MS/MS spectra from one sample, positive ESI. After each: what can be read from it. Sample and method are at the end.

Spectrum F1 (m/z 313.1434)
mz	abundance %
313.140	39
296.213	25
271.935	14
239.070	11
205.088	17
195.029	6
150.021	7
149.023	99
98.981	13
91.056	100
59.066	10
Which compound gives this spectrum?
Ion formula probably C19H21O4+. This scan alone may not settle the call. tR 8.5 min.

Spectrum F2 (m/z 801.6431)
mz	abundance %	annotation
799.040	4
792.582	3
783.559	2
782.597	2
743.576	100	C41H80N2O7P+ (loss of C4H10)
742.596	3
742.560	5
728.468	2
672.404	3
502.347	2
219.174	8	C15H23O+
186.078	6
185.077	15
184.073	53	C5H15NO4P+
Best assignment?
C45H90N2O7P+; most likely C45H89N2O7P as [M+H]+. No structure assigned. This scan alone may not settle the call. tR 6.7 min.

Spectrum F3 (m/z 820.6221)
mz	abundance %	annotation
820.625	63	precursor
762.598	100	C46H83O6P+•
184.074	20	C5H15NO4P+
Identity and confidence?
Likely the lipid PC O-40:6 (C48H86NO7P, [M+H]+). tR 7.2 min.

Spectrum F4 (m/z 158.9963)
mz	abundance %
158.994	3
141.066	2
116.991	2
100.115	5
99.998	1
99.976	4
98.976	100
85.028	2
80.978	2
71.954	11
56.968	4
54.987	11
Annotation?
Likely inorganic or metal-containing ion. tR 8.5 min.

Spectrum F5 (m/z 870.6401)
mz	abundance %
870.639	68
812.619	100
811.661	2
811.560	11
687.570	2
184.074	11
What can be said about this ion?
Ion formula probably C50H90NNaO7P+. This scan alone may not settle the call. Some main peaks are unassigned, so the spectrum may be mixed. tR 7.5 min.

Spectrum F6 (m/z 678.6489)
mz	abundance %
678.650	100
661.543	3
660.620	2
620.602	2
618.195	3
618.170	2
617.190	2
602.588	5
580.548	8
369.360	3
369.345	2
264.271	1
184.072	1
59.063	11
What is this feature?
Likely inorganic or metal-containing ion. This scan alone may not settle the call. tR 8.2 min.

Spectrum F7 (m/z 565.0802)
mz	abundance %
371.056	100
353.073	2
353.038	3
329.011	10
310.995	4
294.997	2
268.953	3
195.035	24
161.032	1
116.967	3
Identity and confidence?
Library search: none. Ranked ion formulas (unconfirmed): C27H22N2O8PS+ (100% of fragment height). tR 7.6 min.

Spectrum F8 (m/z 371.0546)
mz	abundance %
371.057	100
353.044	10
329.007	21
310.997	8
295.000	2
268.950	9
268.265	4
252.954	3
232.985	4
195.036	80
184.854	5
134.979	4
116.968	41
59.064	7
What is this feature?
Likely metal adduct ion. tR 7.6 min.

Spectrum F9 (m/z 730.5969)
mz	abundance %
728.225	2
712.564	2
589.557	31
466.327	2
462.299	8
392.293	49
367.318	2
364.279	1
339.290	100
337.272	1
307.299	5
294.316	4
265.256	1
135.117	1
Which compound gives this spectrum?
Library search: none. Ranked ion formulas (unconfirmed): C45H80NO6+ (84% of fragment height). The first would be C45H76O6 as [M+NH4]+. If C45H80NO6+: fragments: 589.557 C39H73O3+, 339.290 C21H39O3+, 307.299 C21H39O+. tR 7.7 min.

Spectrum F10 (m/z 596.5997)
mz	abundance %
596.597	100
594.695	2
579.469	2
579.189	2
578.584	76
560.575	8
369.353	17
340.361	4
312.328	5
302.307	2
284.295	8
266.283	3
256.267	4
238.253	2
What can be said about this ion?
Ion formula probably C38H78NO3+. Another ion of the same compound would help confirm this. tR 8.3 min.

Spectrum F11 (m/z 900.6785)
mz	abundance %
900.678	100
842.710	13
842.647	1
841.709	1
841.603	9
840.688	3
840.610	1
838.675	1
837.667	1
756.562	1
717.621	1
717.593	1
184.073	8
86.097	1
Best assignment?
Ion formula C52H96NNaO7P+; adduct and structure open. tR 8.3 min.

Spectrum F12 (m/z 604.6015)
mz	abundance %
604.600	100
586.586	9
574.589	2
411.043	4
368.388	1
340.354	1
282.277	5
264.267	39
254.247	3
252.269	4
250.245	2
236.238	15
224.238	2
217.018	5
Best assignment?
Ion formula C40H78NO2+; adduct and structure open. This scan alone may not settle the call. tR 8.6 min.

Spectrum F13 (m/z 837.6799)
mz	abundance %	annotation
837.680	100	precursor
834.998	1
778.607	28	C44H86NNaO6P+ (loss of C3H9N)
654.615	14
Identity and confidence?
Likely the lipid SM 42:1;O2 (C47H95N2O6P, [M+Na]+). tR 8.3 min.

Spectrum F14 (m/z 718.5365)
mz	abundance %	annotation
716.257	2
577.519	100	C37H69O4+
478.332	1
265.255	1
184.074	32	C5H15NO4P+
What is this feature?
Ion formula probably C39H77NO8P+. Class: Glycerophospholipids. tR 6.9 min.

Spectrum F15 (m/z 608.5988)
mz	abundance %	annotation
608.598	20	precursor
590.586	100	C39H76NO2+ (loss of H2O)
572.575	9	C39H74NO+ (loss of 2 H2O)
560.583	1
268.265	2
264.270	3
254.249	4	C16H32NO+
250.254	14	C17H32N+
238.256	1
236.238	28	C16H30N+
224.236	2
Identity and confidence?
A weak lead: Cer 39:1;O2, C39H77NO3, [M+H]+. tR 8.3 min.

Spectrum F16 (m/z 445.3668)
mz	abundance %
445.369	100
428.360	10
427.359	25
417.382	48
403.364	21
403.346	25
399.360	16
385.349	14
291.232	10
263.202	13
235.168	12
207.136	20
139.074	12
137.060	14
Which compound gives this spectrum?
Ion formula probably C29H49O3+. This scan alone may not settle the call. tR 6.7 min.

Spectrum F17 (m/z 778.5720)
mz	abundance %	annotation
778.575	100	precursor
772.570	1
758.571	3
758.536	1
637.518	19
623.505	1
579.537	21	C37H71O4+
524.308	1
184.074	17	C5H15NO4P+
Identity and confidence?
Ion formula probably C45H81NO7P+. tR 6.5 min.

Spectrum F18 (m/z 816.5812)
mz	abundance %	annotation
813.614	1
758.567	100	C46H79O6P+•
757.512	28	C43H75NaO7P+ (loss of C3H9N)
633.522	6
186.080	2
185.076	2
184.073	17
Annotation?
C46H84NNaO7P+; most likely C46H84NO7P as [M+Na]+. No structure assigned. Class: Glycerophospholipids. tR 7.2 min.

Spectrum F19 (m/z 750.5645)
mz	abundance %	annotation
732.540	5
609.523	43	C34H74O6P+
484.282	9
464.316	3
390.278	70
387.289	7	C25H39O3+
364.265	2
361.275	100	C23H37O3+
330.279	2
305.289	2
292.299	5	C20H38N+
269.226	3
203.179	5	C15H23+
184.075	7	C12H10NO+
Best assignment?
Ion formula probably C40H81NO9P+. tR 6.9 min.

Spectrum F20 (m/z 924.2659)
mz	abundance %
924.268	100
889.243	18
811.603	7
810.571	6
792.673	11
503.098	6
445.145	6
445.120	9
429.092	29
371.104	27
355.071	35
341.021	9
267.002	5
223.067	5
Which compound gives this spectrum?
Likely siloxane background ion. tR 6.9 min.

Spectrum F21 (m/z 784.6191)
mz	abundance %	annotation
766.582	4
725.507	5
643.600	42
579.544	5
522.397	5
460.284	8	C23H43NO6P+
448.355	67	C24H51NO4P+
350.378	5	C24H48N+
337.271	100
184.074	98	C5H15NO4P+
Which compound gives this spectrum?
Ion formula C45H87NO7P+; adduct and structure open. Class: Glycerophospholipids. tR 8.4 min.

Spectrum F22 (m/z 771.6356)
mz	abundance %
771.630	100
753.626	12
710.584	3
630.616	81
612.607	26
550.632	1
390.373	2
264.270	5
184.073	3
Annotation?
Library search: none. No confident formula. Mass differences fit H2O to 753.626, C2H8NO4P to 630.616. tR 7.9 min.

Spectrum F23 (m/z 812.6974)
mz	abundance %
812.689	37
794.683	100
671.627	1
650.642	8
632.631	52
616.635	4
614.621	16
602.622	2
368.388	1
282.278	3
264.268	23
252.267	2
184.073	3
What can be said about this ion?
Ion formula C48H94NO8+; adduct and structure open. tR 8.4 min.

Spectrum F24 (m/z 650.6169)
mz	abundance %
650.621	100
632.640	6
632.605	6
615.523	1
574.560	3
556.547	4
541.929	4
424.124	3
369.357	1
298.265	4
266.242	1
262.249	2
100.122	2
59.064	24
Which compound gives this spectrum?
Likely inorganic or metal-containing ion. This scan alone may not settle the call. tR 7.7 min.

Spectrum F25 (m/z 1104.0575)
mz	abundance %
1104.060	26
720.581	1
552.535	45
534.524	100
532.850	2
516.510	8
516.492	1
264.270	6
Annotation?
Ion formula probably C70H139N2O6+. Some main peaks are unassigned, so the spectrum may be mixed. tR 7.3 min.

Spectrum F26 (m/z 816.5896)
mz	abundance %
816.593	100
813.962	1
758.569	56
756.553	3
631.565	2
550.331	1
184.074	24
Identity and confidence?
Ion formula probably C48H83NO7P+. This scan alone may not settle the call. tR 6.6 min.

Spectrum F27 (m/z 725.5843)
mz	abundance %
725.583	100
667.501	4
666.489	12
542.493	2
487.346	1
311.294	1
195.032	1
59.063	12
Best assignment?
Ion formula probably C45H77N2O5+. Another ion of the same compound would help confirm this. tR 7.6 min.

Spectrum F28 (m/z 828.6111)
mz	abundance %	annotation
828.612	100	precursor
825.960	1
812.617	1
811.616	1
810.609	1
770.604	12	C44H85NO7P+ (loss of C2H2O2)
184.075	17	C5H15NO4P+
Annotation?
A weak lead: PC 38:3;O, C46H86NO9P, [M+H]+. tR 6.9 min.

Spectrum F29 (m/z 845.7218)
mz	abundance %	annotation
845.718	13	precursor
787.666	100	C46H91O9+ (loss of C2H6N2)
785.144	1
769.660	1
184.074	20	C9H12O4+•
What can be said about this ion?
Ion formula probably C48H97N2O9+. Another ion of the same compound would help confirm this. tR 7.8 min.

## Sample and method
Sample origin: Homo sapiens
Clinical group: treatment-resistant depression
Material: blood plasma
Method: QTOF positive mode
Time: about 3 weeks, before tenth ECT
Treatment: electroconvulsive therapy
Dataset: Metabolomics Workbench ST000775 - GNPS - Michigan Biomarkers for Refractory Depression (Bluebird) metabolomics pilot study
Keywords: Metabolomics Workbench, ST000775, MS analysis
